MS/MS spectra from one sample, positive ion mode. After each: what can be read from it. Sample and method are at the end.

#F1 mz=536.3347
**Dominant, >30%** 104.1074 [C5H14NO+] 184.0733 [C5H15NO4P+] 536.3344 [C26H51NO8P+ precursor] 86.0970 [C5H12N+]
**Intermediate, 10-30%** 124.9999 [C2H6O4P+] 60.0817 [C3H10N+]
**Minor, <10%** 518.3246 71.0734 165.0318 57.0343
Interpretation: Tentatively the lipid LPC 18:2;O (C26H50NO8P, [M+H]+). Estimated probability 0.95. Energy setting: 27.5.

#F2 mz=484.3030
**Dominant, >30%** 184.0731 [C5H15NO4P+] 104.1073 [C5H14NO+] 484.3026 [C22H47NO8P+ precursor] 86.0969 [C5H12N+]
**Intermediate, 10-30%** 124.9998 [C2H6O4P+] 258.1099 [C8H21NO6P+]
**Minor, <10%** 60.0816 [C3H10N+] 466.2931 [C22H45NO7P+ loss of H2O] 71.0735 69.0704
Interpretation: Tentatively the lipid LPC 14:0;O (C22H46NO8P, [M+H]+). Estimated probability 0.94. Energy setting: 27.5.

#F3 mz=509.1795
**Dominant, >30%** 137.0595 [C8H9O2+] 337.1061 [C20H17O5+] 461.1577 161.0592 [C10H9O2+]
**Intermediate, 10-30%** 149.0590 [C9H9O2+] 277.0842 309.1121 [C19H17O4+] 185.0593 [C12H9O2+] 265.0844 189.0535
Interpretation: Likely formula C28H28O9 ([M+H]+, ion C28H29O9+). Estimated probability 0.82. Energy setting: 27.5.
Possible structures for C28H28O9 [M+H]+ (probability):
  0.45 COc1cc(C2Oc3c(OC)cc(C4Oc5c(OC)cc(C=O)cc5C4CO)cc3C2CO)ccc1O
  0.55 none of these

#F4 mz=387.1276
**Dominant, >30%** 207.0648 [C11H11O4+] 175.0386 [C10H7O3+]
**Intermediate, 10-30%** 147.0438 [C9H7O2+] 119.0492 [C8H7O+]
**Minor, <10%** 91.0546 [C7H7+] 369.1173 [C17H21O9+ loss of H2O] 81.0340 351.1050 157.0396 85.0288
Interpretation: Likely Sinapoylhexoside, COc1cc(C=CC(=O)OC2OC(CO)C(O)C(O)C2O)cc(OC)c1O or a close isomer (C17H22O10, [M+H]+). Class: Cinnamic acids and derivatives. Estimated probability 0.78. Energy setting: 27.5.
Possible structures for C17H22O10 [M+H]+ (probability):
  0.11 COc1cc(C=CC(=O)OCC2OC(O)C(O)C(O)C2O)cc(OC)c1O
  0.10 Sinapoylhexoside, COc1cc(C=CC(=O)OC2OC(CO)C(O)C(O)C2O)cc(OC)c1O
  0.79 none of these

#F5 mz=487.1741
**Dominant, >30%** 137.0594 [C8H9O2+] 291.1007 [C19H15O3+] 161.0592 [C10H9O2+] 323.1265
**Intermediate, 10-30%** 147.0438 [C9H7O2+] 231.0796 [C17H11O+] 259.0746 [C18H11O2+] 199.0748 [C13H11O2+] 260.0824 [C18H12O2+•] 263.1058 [C18H15O2+]
Interpretation: Likely formula C29H26O7 ([M+H]+, ion C29H27O7+). Estimated probability 0.88. Energy setting: 27.5.

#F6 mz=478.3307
**Dominant, >30%** 478.3283 [C24H49NO6P+ precursor] 86.0969 [C5H12N+] 163.0150 [C5H8O4P+]
**Intermediate, 10-30%** 124.9998 [C2H6O4P+] 71.0736 184.0728 [C5H15NO4P+]
**Minor, <10%** 57.0707 [C4H9+] 71.0863 [C5H11+] 85.1018 [C6H13+] 95.0858 [C7H11+]
Interpretation: Likely the lipid LPC 16:0 (C24H50NO7P, [M+H-H2O]+). Estimated probability 0.81. Energy setting: 27.5.

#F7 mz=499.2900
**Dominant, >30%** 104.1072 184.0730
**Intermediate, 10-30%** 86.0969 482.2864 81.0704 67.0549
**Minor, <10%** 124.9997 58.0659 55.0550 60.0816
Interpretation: Low-mass fragments fit 104.1072 C5H14NO+, 86.0969 C5H12N+, 81.0704 C6H9+, 67.0549 C5H7+. No formula scored well. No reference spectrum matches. Energy setting: 27.5.

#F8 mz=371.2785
**Dominant, >30%** 371.2788 [C21H39O5+ precursor] 81.0705 [C6H9+] 95.0859 [C7H11+] 67.0549 [C5H7+] 69.0705 [C5H9+] 147.0436 [C9H7O2+] 353.2678 [C21H37O4+ loss of H2O] 109.1013 [C8H13+] 279.2313 [C18H31O2+ loss of C3H8O3] 79.0548 [C6H7+]
Interpretation: Ion formula C21H39O5+; adduct and structure open. Estimated probability 0.99. Energy setting: 27.5.

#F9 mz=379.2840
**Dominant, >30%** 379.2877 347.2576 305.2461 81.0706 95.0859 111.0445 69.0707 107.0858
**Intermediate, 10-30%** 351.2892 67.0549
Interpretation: Mass differences fit CO to 351.2892, CH4O to 347.2576. Low-mass fragments fit 111.0445 C6H7O2+, 107.0858 C8H11+, 95.0859 C7H11+, 81.0706 C6H9+, 67.0549 C5H7+. No formula scored well. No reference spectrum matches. Energy setting: 27.5.

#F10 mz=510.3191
**Dominant, >30%** 104.1074 [C5H14NO+] 184.0733 [C5H15NO4P+] 510.3193 [C24H49NO8P+ precursor] 86.0970 [C5H12N+] 338.2768
**Intermediate, 10-30%** 81.0706 [C6H9+] 124.9999 [C2H6O4P+] 60.0816 [C3H10N+] 67.0551 [C5H7+] 98.9846 [H4O4P+]
Interpretation: Tentatively the lipid LPC 16:1;O (C24H48NO8P, [M+H]+). Estimated probability 0.92. Energy setting: 27.5.

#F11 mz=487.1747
**Dominant, >30%** 147.0438 [C9H7O2+]
**Intermediate, 10-30%** 119.0491 [C8H7O+] 291.1008 [C19H15O3+] 323.1272 [C20H19O4+]
**Minor, <10%** 91.0546 [C7H7+] 263.1051 231.0795 276.0771 248.0837 293.0800
Interpretation: Likely formula C29H26O7 ([M+H]+, ion C29H27O7+). Estimated probability 0.74. Energy setting: 27.5.

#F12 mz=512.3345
**Dominant, >30%** 184.0731 [C5H15NO4P+] 104.1073 [C5H14NO+] 512.3341 [C24H51NO8P+ precursor] 86.0969 [C5H12N+]
**Intermediate, 10-30%** 124.9998 [C2H6O4P+]
**Minor, <10%** 60.0816 [C3H10N+] 494.3239 [C24H49NO7P+ loss of H2O] 71.0735 69.0705
Interpretation: Tentatively the lipid LPC 16:0;O (C24H50NO8P, [M+H]+). Estimated probability 0.99. Energy setting: 27.5.

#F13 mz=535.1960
**Dominant, >30%** 137.0596 [C8H9O2+] 203.0698 [C12H11O3+] 535.1957 [C30H31O9+ precursor] 161.0593 [C10H9O2+] 185.0591 [C12H9O2+]
**Intermediate, 10-30%** 177.0542 [C10H9O3+] 215.0699 [C13H11O3+] 337.1066 [C20H17O5+] 305.0815 [C19H13O4+] 381.1344 [C22H21O6+]
Interpretation: Ion formula probably C30H31O9+. Estimated probability 0.81. Energy setting: 27.5.
Possible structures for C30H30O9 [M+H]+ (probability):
  0.20 COc1cc(C2Oc3c(OC)cc(C4Oc5c(OC)cc(C=CC=O)cc5C4CO)cc3C2CO)ccc1O
  0.80 none of these

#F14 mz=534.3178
**Dominant, >30%** 184.0730 [C5H15NO4P+] 104.1072 [C5H14NO+] 534.3177 [C26H49NO8P+ precursor] 86.0968 [C5H12N+]
**Intermediate, 10-30%** 124.9997 [C2H6O4P+]
**Minor, <10%** 60.0815 [C3H10N+] 516.3043 71.0734 464.2762
Interpretation: Likely the lipid PC 18:2 (C26H48NO8P, [M+H]+). Estimated probability 0.71. Energy setting: 27.5.

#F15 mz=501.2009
**Dominant, >30%** 147.0438 [C9H7O2+]
**Intermediate, 10-30%** 119.0493 [C8H7O+] 471.1887 320.1280 [C20H18NO3+] 137.0595 [C8H9O2+]
**Minor, <10%** 483.1893 163.0389 [C9H7O3+] 325.1556 [C19H21N2O3+] 177.0548 [C10H9O3+] 127.0389 [C6H7O3+]
Interpretation: Likely formula C29H28N2O6 ([M+H]+, ion C29H29N2O6+). Estimated probability 0.70. Energy setting: 27.5.

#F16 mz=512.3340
**Dominant, >30%** 184.0730 [C5H15NO4P+] 104.1072 [C5H14NO+] 512.3344 [C24H51NO8P+ precursor] 86.0968 [C5H12N+]
**Intermediate, 10-30%** 124.9997 [C2H6O4P+]
**Minor, <10%** 60.0814 [C3H10N+] 494.3228 81.0708 263.2525 71.0737
Interpretation: Tentatively the lipid LPC 16:0;O (C24H50NO8P, [M+H]+). Estimated probability 0.98. Energy setting: 27.5.

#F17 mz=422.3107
**Dominant, >30%** 229.1433 [C12H21O4+] 269.1744 109.1015 [C8H13+] 67.0550 [C5H7+] 81.0706 [C6H9+] 351.2521 [C21H35O4+ loss of H9NO3] 93.0703 [C7H9+] 173.1172 [C9H17O3+] 369.2625 [C21H37O5+ loss of 2 H2O + NH3]
**Intermediate, 10-30%** 149.1324 [C11H17+]
Interpretation: Likely the lipid MG 18:1;O3 (C21H40O7, [M+NH4]+). Estimated probability 0.73. Energy setting: 27.5.

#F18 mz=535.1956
**Dominant, >30%** 137.0595 [C8H9O2+] 337.1060 [C20H17O5+] 487.1735 [C29H27O7+ loss of CH4O2]
**Intermediate, 10-30%** 363.1223 [C22H19O5+] 305.0802 [C19H13O4+] 319.0951 499.1742 [C30H27O7+ loss of 2 H2O] 161.0594 [C10H9O2+] 351.1217 [C21H19O5+] 265.0847
Interpretation: Tentatively COc1cc(C2Oc3c(OC)cc(C4Oc5c(OC)cc(C=CC=O)cc5C4CO)cc3C2CO)ccc1O or a related isomer (C30H30O9, [M+H]+). Estimated probability 0.51. Energy setting: 27.5.
Possible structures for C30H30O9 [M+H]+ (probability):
  0.43 COc1cc(C2Oc3c(OC)cc(C4Oc5c(OC)cc(C=CC=O)cc5C4CO)cc3C2CO)ccc1O
  0.57 none of these

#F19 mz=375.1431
**Dominant, >30%** 137.0595 [C8H9O2+] 375.1428 [C20H23O7+ precursor]
**Intermediate, 10-30%** 73.0290 [C3H5O2+] 149.0595 [C9H9O2+] 299.0919 [C17H15O5+ loss of C3H8O2] 161.0592 [C10H9O2+]
**Minor, <10%** 253.0846 285.1131 [C17H17O4+ loss of C3H6O3] 311.0902 329.1014 [C18H17O6+ loss of C2H6O]
Interpretation: Likely formula C20H22O7 ([M+H]+, ion C20H23O7+). Estimated probability 0.75. Energy setting: 27.5.
Possible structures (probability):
  0.38 COc1cc(C2Oc3c(OC)cc(C(=O)CCO)cc3C2CO)ccc1O as [M+H]+
  0.04 COc1cc(C(O)C(CO)Oc2ccc(C(=O)CCO)cc2OC)ccc1O as [M+H-H2O]+
  0.58 none of these

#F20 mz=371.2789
**Dominant, >30%** 353.2685 [C21H37O4+ loss of H2O] 81.0705 [C6H9+] 95.0860 [C7H11+] 67.0550 [C5H7+] 279.2310 [C18H31O2+ loss of C3H8O3] 109.1014 [C8H13+] 69.0705 [C5H9+] 71.0862 [C5H11+]
**Intermediate, 10-30%** 147.1167 [C11H15+] 107.0856 [C8H11+]
Interpretation: Likely formula C21H38O5 ([M+H]+, ion C21H39O5+). Estimated probability 0.71. Energy setting: 27.5.

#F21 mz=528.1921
**Dominant, >30%** 109.0286 [C6H5O2+] 205.0705 [C8H13O6+]
**Intermediate, 10-30%** 97.0288 [C5H5O2+] 127.0390 [C6H7O3+] 99.0444 [C5H7O2+]
**Minor, <10%** 145.0495 [C6H9O4+] 81.0342 [C5H5O+] 85.0289 73.0291 289.0923
Interpretation: Tentatively CC(=O)OCC1OC(OC2(COC(C)=O)OC(CO)C(O)C2O)C(OC(C)=O)C(OC(C)=O)C1O or a related isomer (C20H30O15, [M+NH4]+). Class: Carboxylic acids and derivatives. Estimated probability 0.51. Energy setting: 27.5.
Possible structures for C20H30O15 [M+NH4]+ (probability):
  0.22 CC(=O)OCC1OC(OC2(COC(C)=O)OC(CO)C(O)C2O)C(OC(C)=O)C(OC(C)=O)C1O
  0.05 CC(=O)OC1C(OC2(CO)OC(CO)C(OC(C)=O)C2OC(C)=O)OC(CO)C(O)C1OC(C)=O
  0.04 CC(=O)OCC1OC(OC2OC(COC(C)=O)C(OC(C)=O)C(OC(C)=O)C2O)C(O)C(O)C1O
  0.69 none of these

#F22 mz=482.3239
**Dominant, >30%** 72.0815 [C4H10N+]
**Intermediate, 10-30%** 313.2732 [C19H37O3+] 482.3239 [C23H49NO7P+ precursor]
**Minor, <10%** 464.3143 [C23H47NO6P+ loss of H2O] 170.0576 [C4H13NO4P+] 57.0708 [C4H9+] 71.0864 90.0917 85.1018 70.0658
Interpretation: Tentatively CCCCCCCCCCCCCCCC(=O)OCC(O)COP(=O)(O)OCCN(C)C or a related isomer (C23H48NO7P, [M+H]+). Class: Glycerophospholipids. Estimated probability 0.53. Energy setting: 27.5.
Possible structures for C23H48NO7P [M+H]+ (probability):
  0.53 CCCCCCCCCCCCCCCC(=O)OCC(O)COP(=O)(O)OCCN(C)C
  0.03 CCCCCCCCCCCCCCCC(=O)OC(CO)COP(=O)(O)OCCN(C)C (in silico)
  0.44 none of these

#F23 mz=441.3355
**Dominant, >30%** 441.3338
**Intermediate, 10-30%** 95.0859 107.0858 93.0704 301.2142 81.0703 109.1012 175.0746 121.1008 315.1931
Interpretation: Ranked ion formulas (unconfirmed): C29H45O3+ (83% of fragment height). Assuming C29H45O3+: assigned ions: 175.0746 C11H11O2+, 121.1008 C9H13+, 109.1012 C8H13+, 107.0858 C8H11+, 95.0859 C7H11+, 93.0704 C7H9+, 81.0703 C6H9+. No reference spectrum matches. Energy setting: 27.5.

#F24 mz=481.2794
**Dominant, >30%** 301.2159 [C20H29O2+] 319.2263 [C20H31O3+] 283.2054 [C20H27O+] 147.0803 [C10H11O+] 175.1480 [C13H19+] 123.1170 [C9H15+]
**Intermediate, 10-30%** 133.1012 [C10H13+] 481.2798 [C26H41O8+ precursor] 85.0290 [C4H5O2+] 119.0856 [C9H11+]
Interpretation: Likely formula C26H40O8 ([M+H]+, ion C26H41O8+). Estimated probability 0.82. Energy setting: 27.5.

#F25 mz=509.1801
**Dominant, >30%** 137.0596 [C8H9O2+] 461.1579 [C27H25O7+ loss of CH4O2]
**Intermediate, 10-30%** 449.1581 [C26H25O7+ loss of C2H4O2] 149.0595 [C9H9O2+] 161.0592 [C10H9O2+]
**Minor, <10%** 285.1118 [C17H17O4+] 265.0844 401.1385 [C25H21O5+] 165.0546 [C9H9O3+] 151.0386 [C8H7O3+]
Interpretation: Likely formula C28H28O9 ([M+H]+, ion C28H29O9+). Estimated probability 0.82. Energy setting: 27.5.
Possible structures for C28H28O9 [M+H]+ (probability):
  0.45 COc1cc(C2Oc3c(OC)cc(C4Oc5c(OC)cc(C=O)cc5C4CO)cc3C2CO)ccc1O
  0.55 none of these

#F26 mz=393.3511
**Dominant, >30%** 83.0861 [C6H11+] 393.3518 [C29H45+ precursor] 69.0706 [C5H9+] 81.0705 [C6H9+]
**Intermediate, 10-30%** 55.0551 [C4H7+] 95.0860 [C7H11+] 57.0707 [C4H9+]
**Minor, <10%** 157.1009 [C12H13+] 253.1958 [C19H25+] 67.0549 [C5H7+]
Interpretation: Ion formula probably C29H45+. Estimated probability 0.83. Energy setting: 27.5.
Possible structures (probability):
  0.08 7alpha-Hydroxystigmasterol, CCC(C=CC(C)C1CCC2C3C(O)C=C4CC(O)CCC4(C)C3CCC12C)C(C)C as [M+H-2H2O]+
  0.05 CCC(C=CC(C)C1CCC2C3C=CC4=CC=CCC4(C)C3CCC12C)C(C)C as [M+H]+
  0.05 CCC(C=CC(C)C1CCC2C3CC=C4CC(O)CC(O)C4(C)C3CCC12C)C(C)C as [M+H-2H2O]+
  0.82 none of these

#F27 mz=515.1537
**Dominant, >30%** 177.0544 [C10H9O3+] 145.0282 [C9H5O2+]
**Intermediate, 10-30%** 303.0865 [C16H15O6+]
**Minor, <10%** 127.0387 [C6H7O3+] 515.1583 [C26H27O11+ precursor] 117.0332 451.2032 147.0437 109.0281 256.1341
Interpretation: Likely formula C26H26O11 ([M+H]+, ion C26H27O11+). Class: Cinnamic acids and derivatives. Estimated probability 0.70. Energy setting: 27.5.
Possible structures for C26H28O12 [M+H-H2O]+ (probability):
  0.09 COc1cc(C=CC(=O)OC2C(O)C(O)C(O)C(OC(=O)C=Cc3ccc(O)c(OC)c3)C2O)ccc1O
  0.06 COc1cc(C=CC(=O)OC2C(O)C(O)C(OC(=O)C=Cc3ccc(O)c(OC)c3)C(O)C2O)ccc1O
  0.85 none of these

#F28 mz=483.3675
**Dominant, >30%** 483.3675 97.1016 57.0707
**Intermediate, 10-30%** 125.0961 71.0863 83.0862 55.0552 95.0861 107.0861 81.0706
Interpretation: Low-mass fragments fit 125.0961 C8H13O+, 107.0861 C8H11+, 97.1016 C7H13+, 95.0861 C7H11+, 83.0862 C6H11+, 81.0706 C6H9+, 71.0863 C5H11+. No formula scored well. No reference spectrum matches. Energy setting: 27.5.

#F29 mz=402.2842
**Dominant, >30%** 107.0857 [C8H11+] 93.0702 [C7H9+] 67.0549 [C5H7+] 275.2002 [C18H27O2+] 81.0705 [C6H9+] 79.0548 [C6H7+] 105.0702 [C8H9+] 95.0860 [C7H11+] 121.1012 [C9H13+] 57.0342 [C3H5O+]
Interpretation: Tentatively the lipid MG 18:3;O2 (C21H36O6, [M+NH4]+). Estimated probability 0.51. Energy setting: 27.5.

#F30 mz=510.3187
**Dominant, >30%** 184.0731 [C5H15NO4P+] 104.1073 [C5H14NO+] 510.3181 [C24H49NO8P+ precursor] 86.0969 [C5H12N+]
**Intermediate, 10-30%** 124.9998 [C2H6O4P+] 60.0816 [C3H10N+]
**Minor, <10%** 81.0704 95.0858 109.1013 57.0706
Interpretation: Tentatively the lipid LPC 16:1;O (C24H48NO8P, [M+H]+). Estimated probability 0.95. Energy setting: 27.5.

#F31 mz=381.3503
**Dominant, >30%** 381.3519 [C28H45+ precursor] 159.1166 [C12H15+] 145.1005 [C11H13+] 81.0703 [C6H9+] 95.0857 [C7H11+]
**Intermediate, 10-30%** 133.1007 [C10H13+] 131.0856 [C10H11+] 147.1167 [C11H15+] 105.0699 [C8H9+] 109.1011 [C8H13+]
Interpretation: Likely formula C28H48O2 ([M+H-2H2O]+, ion C28H45+). Class: Steroids and steroid derivatives. Estimated probability 0.81. Energy setting: 27.5.
Possible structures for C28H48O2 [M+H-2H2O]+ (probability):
  0.10 CC(C)C(C)CCC(C)C1CCC2C3C(O)C=C4CC(O)CCC4(C)C3CCC12C
  0.90 none of these

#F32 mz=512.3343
**Dominant, >30%** 184.0731 [C5H15NO4P+] 104.1073 [C5H14NO+] 512.3343 [C24H51NO8P+ precursor] 86.0969 [C5H12N+]
**Intermediate, 10-30%** 124.9998 [C2H6O4P+]
**Minor, <10%** 60.0816 [C3H10N+] 494.3244 [C24H49NO7P+ loss of H2O] 71.0736 83.0860
Interpretation: Tentatively the lipid LPC 16:0;O (C24H50NO8P, [M+H]+). Estimated probability 0.99. Energy setting: 27.5.

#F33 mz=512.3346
**Dominant, >30%** 184.0732 [C5H15NO4P+] 104.1074 [C5H14NO+] 512.3342 [C24H51NO8P+ precursor] 86.0970 [C5H12N+]
**Intermediate, 10-30%** 124.9999 [C2H6O4P+] 258.1097 [C8H21NO6P+] 60.0816 [C3H10N+]
**Minor, <10%** 494.3233 [C24H49NO7P+ loss of H2O] 71.0734 240.0996
Interpretation: Tentatively the lipid LPC 16:0;O (C24H50NO8P, [M+H]+). Estimated probability 0.98. Energy setting: 27.5.

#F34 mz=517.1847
**Dominant, >30%** 167.0698 [C9H11O3+] 321.1111 [C20H17O4+] 353.1375 [C21H21O5+] 289.0849 [C19H13O3+] 147.0437 [C9H7O2+]
**Intermediate, 10-30%** 191.0698 [C11H11O3+] 261.0902 [C18H13O2+] 107.0493 [C7H7O+] 199.0750 [C13H11O2+] 233.0954 [C17H13O+]
Interpretation: Likely formula C30H28O8 ([M+H]+, ion C30H29O8+). Estimated probability 0.78. Energy setting: 27.5.

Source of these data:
Source given for the study: Oryza sativa
Instrument: Q Exactive
Dataset: Reference metabolome of Oryza sativa, several tissues, redundant spectra removed
